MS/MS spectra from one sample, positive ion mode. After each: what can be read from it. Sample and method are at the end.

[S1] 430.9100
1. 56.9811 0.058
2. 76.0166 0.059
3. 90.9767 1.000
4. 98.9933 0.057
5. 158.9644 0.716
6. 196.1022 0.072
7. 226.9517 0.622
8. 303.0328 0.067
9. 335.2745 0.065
Reads as inorganic or metal-containing ion. It comes off at 663 s.

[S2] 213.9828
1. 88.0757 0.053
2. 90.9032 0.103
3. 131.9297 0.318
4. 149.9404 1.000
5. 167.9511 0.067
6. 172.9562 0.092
Reads as inorganic or metal-containing ion. It comes off at 631 s.

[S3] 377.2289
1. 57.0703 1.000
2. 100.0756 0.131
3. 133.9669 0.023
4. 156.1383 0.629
Low-mass fragments fit 57.0703 C4H9+. Tentative formulas, best first: C17H33N2O7+ 0.14. It comes off at 643 s.

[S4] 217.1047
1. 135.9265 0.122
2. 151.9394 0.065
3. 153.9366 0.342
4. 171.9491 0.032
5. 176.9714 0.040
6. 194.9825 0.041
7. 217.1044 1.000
Reads as inorganic or metal-containing ion. It comes off at 625 s.

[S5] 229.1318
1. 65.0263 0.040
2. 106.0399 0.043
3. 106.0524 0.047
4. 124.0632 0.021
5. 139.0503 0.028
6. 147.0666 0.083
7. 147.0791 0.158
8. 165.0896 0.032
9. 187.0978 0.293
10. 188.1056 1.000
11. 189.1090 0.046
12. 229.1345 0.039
Tentative formulas, best first: C14H17N2O+ 0.68. Top candidate: [M+H]+ of C14H16N2O. It comes off at 720 s.

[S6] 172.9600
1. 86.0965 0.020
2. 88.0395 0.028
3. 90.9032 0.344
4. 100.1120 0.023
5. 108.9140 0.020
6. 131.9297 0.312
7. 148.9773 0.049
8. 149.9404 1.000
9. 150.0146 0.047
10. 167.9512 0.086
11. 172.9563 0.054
Reads as inorganic or metal-containing ion. It comes off at 626 s.

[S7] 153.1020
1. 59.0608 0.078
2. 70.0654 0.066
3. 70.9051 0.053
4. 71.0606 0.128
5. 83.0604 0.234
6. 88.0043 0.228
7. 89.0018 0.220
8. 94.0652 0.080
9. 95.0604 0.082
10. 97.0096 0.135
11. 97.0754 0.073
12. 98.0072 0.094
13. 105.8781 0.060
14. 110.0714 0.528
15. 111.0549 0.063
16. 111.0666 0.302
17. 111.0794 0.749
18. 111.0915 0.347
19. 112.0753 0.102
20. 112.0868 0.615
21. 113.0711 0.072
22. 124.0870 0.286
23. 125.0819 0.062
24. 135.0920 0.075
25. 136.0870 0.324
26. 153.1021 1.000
Precursor loses H2O to 135.0920, C2H2O to 111.0915. Low-mass fragments fit 71.0606 C3H7N2+, 70.0654 C4H8N+, 59.0608 C2H7N2+. Tentative formulas, best first: C8H13N2O+ 0.84. It comes off at 670 s.

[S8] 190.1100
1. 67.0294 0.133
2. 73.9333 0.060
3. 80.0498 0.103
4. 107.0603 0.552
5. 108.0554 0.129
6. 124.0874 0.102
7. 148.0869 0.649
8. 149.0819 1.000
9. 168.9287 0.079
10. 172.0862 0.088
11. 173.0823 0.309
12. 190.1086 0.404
Precursor loses NH3 to 173.0823. Low-mass fragments fit 67.0294 C3H3N2+. Tentative formulas, best first: C9H12N5+ 0.71. It comes off at 653 s.

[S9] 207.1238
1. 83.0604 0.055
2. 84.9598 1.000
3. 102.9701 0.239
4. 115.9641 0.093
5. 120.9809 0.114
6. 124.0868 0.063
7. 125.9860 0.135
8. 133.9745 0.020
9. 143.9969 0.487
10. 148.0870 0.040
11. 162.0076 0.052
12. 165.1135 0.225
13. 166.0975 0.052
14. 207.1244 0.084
Precursor loses C2H2O to 165.1135. Ion formula probably C10H15N4O+. The call may need more than this one scan. Much of the strong signal is not assigned to this ion. It comes off at 607 s.

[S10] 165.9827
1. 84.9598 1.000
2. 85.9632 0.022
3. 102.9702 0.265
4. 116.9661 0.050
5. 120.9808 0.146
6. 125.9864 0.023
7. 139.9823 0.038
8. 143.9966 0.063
Reads as inorganic or metal-containing ion. It comes off at 585 s.

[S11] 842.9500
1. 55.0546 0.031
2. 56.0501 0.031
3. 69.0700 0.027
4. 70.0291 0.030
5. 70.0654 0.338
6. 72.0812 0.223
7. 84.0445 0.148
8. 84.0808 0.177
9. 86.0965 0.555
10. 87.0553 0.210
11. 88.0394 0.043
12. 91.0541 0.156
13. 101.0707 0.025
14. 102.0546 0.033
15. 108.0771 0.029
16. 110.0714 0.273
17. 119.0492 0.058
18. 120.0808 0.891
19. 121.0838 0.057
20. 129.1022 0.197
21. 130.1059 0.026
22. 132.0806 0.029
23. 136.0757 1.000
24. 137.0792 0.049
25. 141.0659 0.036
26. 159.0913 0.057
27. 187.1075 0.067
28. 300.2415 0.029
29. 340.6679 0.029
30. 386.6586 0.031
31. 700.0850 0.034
Low-mass fragments fit 87.0553 C3H7N2O+, 86.0965 C5H12N+, 84.0808 C5H10N+, 72.0812 C4H10N+, 70.0654 C4H8N+. Commonly read as 86.0965 (leucine or isoleucine immonium), 84.0808 (lysine or pipecolate immonium), 70.0654 (proline immonium), though other structures fit. It comes off at 608 s.

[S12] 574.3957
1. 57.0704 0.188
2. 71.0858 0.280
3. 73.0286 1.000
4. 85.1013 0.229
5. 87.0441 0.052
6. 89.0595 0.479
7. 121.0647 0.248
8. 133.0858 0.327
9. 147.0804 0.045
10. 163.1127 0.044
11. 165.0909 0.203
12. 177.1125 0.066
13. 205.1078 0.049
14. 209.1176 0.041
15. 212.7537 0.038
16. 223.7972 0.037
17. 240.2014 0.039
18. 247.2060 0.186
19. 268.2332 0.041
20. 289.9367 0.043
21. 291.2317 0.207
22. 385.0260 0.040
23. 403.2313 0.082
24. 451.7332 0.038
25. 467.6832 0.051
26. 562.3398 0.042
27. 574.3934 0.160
[M+NH4]+ of C30H52O9; a weak lead is CCCCCCCCCc1ccc(OCCOCCOCCOCCOCCOCCOCCC(=O)O)cc1 or something close to it. It comes off at 639 s.
Chance of each structure for C30H52O9 [M+NH4]+: CCCCCCCCCc1ccc(OCCOCCOCCOCCOCCOCCOCCC(=O)O)cc1, p=0.21; CCCCCCCCCc1ccc(OCCOCCOCCOCCOCCOCCOCCOC=O)cc1 (in silico), p=0.05; other, p=0.74

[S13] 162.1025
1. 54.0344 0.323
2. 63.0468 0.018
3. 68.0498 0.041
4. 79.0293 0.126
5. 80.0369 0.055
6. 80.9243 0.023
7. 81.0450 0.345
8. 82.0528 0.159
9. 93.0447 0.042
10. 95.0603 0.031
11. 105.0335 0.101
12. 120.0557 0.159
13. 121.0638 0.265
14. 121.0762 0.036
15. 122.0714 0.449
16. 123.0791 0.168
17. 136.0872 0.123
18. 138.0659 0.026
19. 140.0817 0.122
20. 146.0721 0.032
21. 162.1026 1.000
Precursor loses C3H6 to 120.0557. C9H12N3+; most likely C9H11N3 as [M+H]+. No structure assigned. It comes off at 663 s.

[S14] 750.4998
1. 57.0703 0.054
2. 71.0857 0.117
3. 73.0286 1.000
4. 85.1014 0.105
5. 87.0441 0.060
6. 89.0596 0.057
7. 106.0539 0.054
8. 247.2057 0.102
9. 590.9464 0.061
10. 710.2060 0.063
C38H72NO13+; most likely C38H68O13 as [M+NH4]+. No structure assigned. Likely class: Phenol ethers. It comes off at 639 s.
Chance of each structure for C38H68O13 [M+NH4]+: CCCCCCCCCc1ccc(OCCOCCOCCOCCOCCOCCOCCOCCOCCOCCOCCC(=O)O)cc1, p=0.13; CCCCCCCCCc1ccc(OCCOCCOCCOCCOCCOCCOCCOCCOCCOCCOCC(=O)OC)cc1, p=0.10; CCCCCCCCCc1ccc(OCCOCCOCCOCCOCCOCCOCCOCCOCCOCCOCCOC=O)cc1 (in silico), p=0.10; other, p=0.67

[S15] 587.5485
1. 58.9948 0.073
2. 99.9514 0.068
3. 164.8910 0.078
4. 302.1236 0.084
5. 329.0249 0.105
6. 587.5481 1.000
Ion formula C36H72N2NaO2+; adduct and structure open. This ion alone may not settle the call. It comes off at 697 s.

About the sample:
Instrument: Q Exactive
Run type: blank
Method: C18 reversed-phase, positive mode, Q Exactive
Project: SEED - - part 1 Jan 2018
